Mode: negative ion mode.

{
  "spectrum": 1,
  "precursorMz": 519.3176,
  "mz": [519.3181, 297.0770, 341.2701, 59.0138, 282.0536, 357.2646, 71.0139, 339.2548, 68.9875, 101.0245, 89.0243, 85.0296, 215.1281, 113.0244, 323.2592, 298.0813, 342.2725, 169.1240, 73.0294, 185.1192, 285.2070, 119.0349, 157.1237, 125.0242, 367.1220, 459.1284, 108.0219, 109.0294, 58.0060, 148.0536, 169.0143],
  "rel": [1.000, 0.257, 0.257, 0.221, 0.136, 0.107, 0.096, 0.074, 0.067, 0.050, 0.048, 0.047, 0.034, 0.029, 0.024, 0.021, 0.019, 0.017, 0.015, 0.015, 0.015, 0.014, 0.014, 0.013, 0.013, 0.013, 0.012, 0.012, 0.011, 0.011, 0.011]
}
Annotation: Tentative composition C26H47O10-. Energy setting: 27.5.
Peaks:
- 519.3181 = precursor
- 357.2646 = C20H37O5-
- 341.2701 = C20H37O4-
- 339.2548 = C20H35O4-
- 323.2592 = C20H35O3-
- 285.2070 = C16H29O4-
- 185.1192 = C10H17O3-
- 169.1240 = C10H17O2-
- 169.0143 = C7H5O5-
- 157.1237 = C9H17O2-
- 125.0242 = C6H5O3-
- 119.0349 = C4H7O4-
- 113.0244 = C5H5O3-
- 109.0294 = C6H5O2-
- 101.0245 = C4H5O3-
- 89.0243 = C3H5O3-
- 85.0296 = C4H5O2-
- 73.0294 = C3H5O2-
- 71.0139 = C3H3O2-
- 59.0138 = C2H3O2-

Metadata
Study organism: Callistemon rigidus
MS platform: Q Exactive
Dataset: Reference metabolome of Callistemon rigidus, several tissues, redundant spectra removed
